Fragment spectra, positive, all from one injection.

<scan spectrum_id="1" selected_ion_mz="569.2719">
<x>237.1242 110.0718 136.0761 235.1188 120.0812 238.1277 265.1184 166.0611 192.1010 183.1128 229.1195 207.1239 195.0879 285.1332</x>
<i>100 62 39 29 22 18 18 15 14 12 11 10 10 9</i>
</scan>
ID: Small ions: 120.0812 C8H10N+. Elutes at 270 s.

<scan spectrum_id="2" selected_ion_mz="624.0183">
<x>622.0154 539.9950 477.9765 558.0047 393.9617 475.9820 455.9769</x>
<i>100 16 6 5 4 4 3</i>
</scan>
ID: Reads as inorganic or metal-containing ion. Confidence 0.80. Elutes at 274 s.

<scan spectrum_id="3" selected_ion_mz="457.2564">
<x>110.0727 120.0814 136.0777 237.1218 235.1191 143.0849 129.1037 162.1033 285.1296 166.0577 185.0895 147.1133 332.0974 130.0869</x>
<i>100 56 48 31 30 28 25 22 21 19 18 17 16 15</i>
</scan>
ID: Small ions: 120.0814 C8H10N+. Elutes at 260 s.

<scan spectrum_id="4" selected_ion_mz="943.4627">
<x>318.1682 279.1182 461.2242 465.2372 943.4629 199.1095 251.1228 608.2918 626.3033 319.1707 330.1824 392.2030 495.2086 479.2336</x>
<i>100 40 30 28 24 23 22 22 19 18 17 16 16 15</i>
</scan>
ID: Ion formula probably C45H67N8O12S+. Confidence 0.62. Elutes at 311 s.

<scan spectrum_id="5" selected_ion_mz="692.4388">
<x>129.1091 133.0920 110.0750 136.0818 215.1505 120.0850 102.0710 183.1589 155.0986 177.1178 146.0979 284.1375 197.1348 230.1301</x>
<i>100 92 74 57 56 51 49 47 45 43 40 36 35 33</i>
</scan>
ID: Small ions: 146.0979 C10H12N+. Elutes at 315 s.

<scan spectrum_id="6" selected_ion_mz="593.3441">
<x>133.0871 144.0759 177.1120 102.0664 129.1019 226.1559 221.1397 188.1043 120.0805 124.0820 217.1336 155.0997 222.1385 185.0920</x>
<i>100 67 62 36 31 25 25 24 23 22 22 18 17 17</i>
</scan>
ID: Small ions: 144.0759 C5H10N3O2+. Elutes at 299 s.

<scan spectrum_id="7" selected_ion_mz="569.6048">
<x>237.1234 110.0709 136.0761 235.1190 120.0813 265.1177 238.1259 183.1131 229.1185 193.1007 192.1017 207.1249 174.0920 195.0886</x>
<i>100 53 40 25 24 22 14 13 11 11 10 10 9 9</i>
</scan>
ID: Small ions: 120.0813 C8H10N+. Elutes at 268 s.

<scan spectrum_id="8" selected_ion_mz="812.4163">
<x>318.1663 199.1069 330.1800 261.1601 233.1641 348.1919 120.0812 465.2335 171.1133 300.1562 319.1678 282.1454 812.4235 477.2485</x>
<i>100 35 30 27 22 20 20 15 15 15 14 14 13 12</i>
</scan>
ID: Ion formula probably C40H58N7O11+. Confidence 0.69. Elutes at 283 s.
Peak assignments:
  120.0812 = C8H10N+
  171.1133 = C8H15N2O2+
  199.1069 = C9H15N2O3+
  233.1641 = C14H21N2O+
  261.1601 = C15H21N2O2+
  812.4235 = precursor
Structure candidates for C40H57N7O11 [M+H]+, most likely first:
  CC(C)CC(NC(=O)C(N)Cc1ccccc1)C(=O)NC(CO)C(=O)NC(Cc1ccccc1)C(=O)N1CCCC1C(=O)NC(C(=O)NC(C(=O)O)C(C)O)C(C)O (in silico) (0.13)
  none of these (0.87)

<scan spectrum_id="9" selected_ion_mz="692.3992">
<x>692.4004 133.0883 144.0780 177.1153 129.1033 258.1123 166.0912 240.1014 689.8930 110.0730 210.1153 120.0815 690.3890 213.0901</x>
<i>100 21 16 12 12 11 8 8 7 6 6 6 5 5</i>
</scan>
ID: Small ions: 120.0815 C8H10N+. Elutes at 310 s.

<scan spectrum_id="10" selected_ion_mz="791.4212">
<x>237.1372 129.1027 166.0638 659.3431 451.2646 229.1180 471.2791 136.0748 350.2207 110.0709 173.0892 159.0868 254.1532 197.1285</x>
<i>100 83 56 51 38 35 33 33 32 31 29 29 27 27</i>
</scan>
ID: Not annotated. Elutes at 291 s.

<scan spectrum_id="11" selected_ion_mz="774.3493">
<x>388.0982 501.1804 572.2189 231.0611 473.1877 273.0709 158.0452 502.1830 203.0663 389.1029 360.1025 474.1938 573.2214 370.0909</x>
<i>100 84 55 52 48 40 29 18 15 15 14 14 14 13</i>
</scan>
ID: Not annotated. Elutes at 268 s.

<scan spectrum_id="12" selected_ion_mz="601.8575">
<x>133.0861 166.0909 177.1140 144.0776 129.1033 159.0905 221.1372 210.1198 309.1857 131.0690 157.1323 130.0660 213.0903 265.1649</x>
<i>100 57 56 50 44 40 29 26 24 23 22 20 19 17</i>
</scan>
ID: Small ions: 130.0660 C9H8N+. Elutes at 299 s.

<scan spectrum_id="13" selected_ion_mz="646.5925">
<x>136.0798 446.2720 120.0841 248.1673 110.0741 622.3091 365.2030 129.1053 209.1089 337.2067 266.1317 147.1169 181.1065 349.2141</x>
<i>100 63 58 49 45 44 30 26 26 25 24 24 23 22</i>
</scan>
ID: Small ions: 147.1169 C11H15+. Elutes at 324 s.

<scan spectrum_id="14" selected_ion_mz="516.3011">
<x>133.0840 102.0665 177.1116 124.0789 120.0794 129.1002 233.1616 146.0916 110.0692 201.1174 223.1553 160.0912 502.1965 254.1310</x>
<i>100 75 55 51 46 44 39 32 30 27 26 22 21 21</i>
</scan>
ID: Small ions: 146.0916 C5H12N3O2+. Elutes at 288 s.

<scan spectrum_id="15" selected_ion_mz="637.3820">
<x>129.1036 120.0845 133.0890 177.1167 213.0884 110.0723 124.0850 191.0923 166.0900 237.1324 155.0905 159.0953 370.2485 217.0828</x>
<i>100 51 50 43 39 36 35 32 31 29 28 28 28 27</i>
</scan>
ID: No annotation. Elutes at 307 s.

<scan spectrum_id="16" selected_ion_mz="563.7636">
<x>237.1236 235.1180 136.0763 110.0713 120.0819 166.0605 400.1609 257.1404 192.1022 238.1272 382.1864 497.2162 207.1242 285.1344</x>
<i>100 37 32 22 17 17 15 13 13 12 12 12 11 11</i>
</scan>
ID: Small ions: 120.0819 C8H10N+. Elutes at 284 s.

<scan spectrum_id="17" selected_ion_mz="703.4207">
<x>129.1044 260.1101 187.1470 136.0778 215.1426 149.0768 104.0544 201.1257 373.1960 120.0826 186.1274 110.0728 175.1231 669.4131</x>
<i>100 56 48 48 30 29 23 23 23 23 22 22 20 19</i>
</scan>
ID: Unassigned. Elutes at 314 s.

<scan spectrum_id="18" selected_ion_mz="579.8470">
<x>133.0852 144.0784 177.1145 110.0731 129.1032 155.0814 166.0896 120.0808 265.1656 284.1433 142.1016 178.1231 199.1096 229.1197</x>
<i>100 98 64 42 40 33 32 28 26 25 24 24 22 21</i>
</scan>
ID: Small ions: 120.0808 C8H10N+. Elutes at 296 s.

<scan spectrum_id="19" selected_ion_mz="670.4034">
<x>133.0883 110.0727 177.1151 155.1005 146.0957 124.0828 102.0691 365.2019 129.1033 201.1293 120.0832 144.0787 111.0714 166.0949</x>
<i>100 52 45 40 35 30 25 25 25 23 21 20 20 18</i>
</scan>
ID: Unassigned. Elutes at 310 s.

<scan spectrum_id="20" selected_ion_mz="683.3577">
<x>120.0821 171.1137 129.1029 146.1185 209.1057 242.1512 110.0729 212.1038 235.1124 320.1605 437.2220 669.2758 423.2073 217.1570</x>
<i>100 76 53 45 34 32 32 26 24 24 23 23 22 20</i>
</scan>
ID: Small ions: 146.1185 C7H16NO2+, 120.0821 C8H10N+. Elutes at 297 s.

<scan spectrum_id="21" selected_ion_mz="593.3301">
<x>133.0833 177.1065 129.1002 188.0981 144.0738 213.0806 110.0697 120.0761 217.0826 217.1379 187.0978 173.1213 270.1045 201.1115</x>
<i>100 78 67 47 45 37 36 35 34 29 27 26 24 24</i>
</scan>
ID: C33H45N4O6+; most likely C33H44N4O6 as [M+H]+. No structure assigned. This scan alone may not settle the call. Confidence 0.72. Elutes at 300 s.
Peak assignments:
  120.0761 = C3H10N3O2+
  201.1115 = C10H17O4+
  217.0826 = C8H13N2O5+
Structure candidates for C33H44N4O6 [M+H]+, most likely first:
  Urobilinogen, CCC1=C(C)C(Cc2[nH]c(Cc3[nH]c(CC4NC(=O)C(C)=C4CC)c(C)c3CCC(=O)O)c(CCC(=O)O)c2C)NC1=O (0.34)
  none of these (0.66)

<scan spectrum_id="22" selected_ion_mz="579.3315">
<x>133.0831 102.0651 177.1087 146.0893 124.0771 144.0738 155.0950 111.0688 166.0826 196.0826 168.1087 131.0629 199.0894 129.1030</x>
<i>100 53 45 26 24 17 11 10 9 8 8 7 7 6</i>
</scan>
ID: Small ions: 124.0771 C7H10NO+, 102.0651 C3H8N3O+. Elutes at 331 s.

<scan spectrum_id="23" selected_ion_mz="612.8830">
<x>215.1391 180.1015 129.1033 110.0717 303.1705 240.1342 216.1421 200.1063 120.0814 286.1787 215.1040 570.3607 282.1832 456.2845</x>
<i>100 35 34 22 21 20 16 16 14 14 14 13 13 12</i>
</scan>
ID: Small ions: 120.0814 C8H10N+. Elutes at 265 s.

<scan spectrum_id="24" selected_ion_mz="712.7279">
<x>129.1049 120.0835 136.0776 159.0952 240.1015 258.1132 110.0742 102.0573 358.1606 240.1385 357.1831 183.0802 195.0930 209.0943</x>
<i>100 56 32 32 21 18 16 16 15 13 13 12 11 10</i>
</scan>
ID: Unknown. Elutes at 318 s.

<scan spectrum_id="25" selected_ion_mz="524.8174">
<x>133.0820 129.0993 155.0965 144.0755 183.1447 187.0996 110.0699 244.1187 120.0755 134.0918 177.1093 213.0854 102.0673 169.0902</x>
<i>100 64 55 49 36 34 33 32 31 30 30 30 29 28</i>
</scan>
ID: Unknown. Elutes at 290 s.

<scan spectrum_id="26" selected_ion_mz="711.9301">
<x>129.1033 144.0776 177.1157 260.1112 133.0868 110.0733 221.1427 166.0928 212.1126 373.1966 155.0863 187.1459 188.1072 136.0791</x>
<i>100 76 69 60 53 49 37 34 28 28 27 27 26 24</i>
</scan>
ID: Small ions: 155.0863 C12H11+. Elutes at 314 s.

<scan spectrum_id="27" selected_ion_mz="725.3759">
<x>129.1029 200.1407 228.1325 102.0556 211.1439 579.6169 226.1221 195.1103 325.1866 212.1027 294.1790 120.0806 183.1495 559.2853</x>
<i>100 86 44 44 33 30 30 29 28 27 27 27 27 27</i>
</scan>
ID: Small ions: 120.0806 C8H10N+, 102.0556 C4H8NO2+. Elutes at 259 s.

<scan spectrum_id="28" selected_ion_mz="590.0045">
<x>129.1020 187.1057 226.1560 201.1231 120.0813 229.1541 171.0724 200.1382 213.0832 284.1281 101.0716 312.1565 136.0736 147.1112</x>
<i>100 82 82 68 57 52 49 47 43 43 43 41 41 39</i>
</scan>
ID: Small ions: 120.0813 C8H10N+, 101.0716 C4H9N2O+. Elutes at 266 s.

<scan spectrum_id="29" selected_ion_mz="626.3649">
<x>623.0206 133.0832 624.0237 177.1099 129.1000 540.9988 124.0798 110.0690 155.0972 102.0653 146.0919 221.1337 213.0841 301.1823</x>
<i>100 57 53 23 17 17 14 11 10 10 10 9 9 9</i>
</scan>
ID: Small ions: 146.0919 C5H12N3O2+, 102.0653 C3H8N3O+. Elutes at 305 s.

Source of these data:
Source: Homo sapiens
MS platform: maXis
Material: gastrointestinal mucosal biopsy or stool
Method: aqueous extract, maXis
Dataset: Human dataset
